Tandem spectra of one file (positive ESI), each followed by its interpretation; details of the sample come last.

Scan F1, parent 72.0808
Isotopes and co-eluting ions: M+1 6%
55.0546, 4 C4H7+ loss of NH3
56.0498, 12 C3H6N+ loss of CH4
57.0577, 33
70.0654, 9
72.0809, 100 C4H10N+ precursor
What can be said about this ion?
Composition C4H10N+; not identified further. (p = 1.00). Observed at 1952 s. CE 53.

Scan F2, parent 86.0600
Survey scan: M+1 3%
58.0655, 28 C3H8N+ loss of CO
69.0337, 4 C4H5O+ loss of NH3
69.0701, 5
86.0601, 100 C4H8NO+ precursor
What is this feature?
C4H8NO+; most likely C4H7NO as [M+H]+. No structure assigned. (p = 0.85). Observed at 1952 s. CE 53.

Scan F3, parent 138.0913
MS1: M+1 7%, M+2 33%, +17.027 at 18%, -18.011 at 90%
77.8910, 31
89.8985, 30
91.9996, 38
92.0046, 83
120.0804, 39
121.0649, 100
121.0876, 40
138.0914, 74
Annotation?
C8H12NO+; most likely C8H11NO as [M+H]+. No structure assigned. Observed at 1952 s. CE 53.

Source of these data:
Acquired on: Thermo Q Exactive Orbitrap
Study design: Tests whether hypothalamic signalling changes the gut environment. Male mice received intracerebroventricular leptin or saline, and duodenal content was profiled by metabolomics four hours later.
Run type: pooled QC
Run details: material: Duodenum; treatment group: Quality Control; chromatography: HILIC; Merck SeQuant ZIC-HILIC (150 x 2.1 mm, 5 µm)
Study: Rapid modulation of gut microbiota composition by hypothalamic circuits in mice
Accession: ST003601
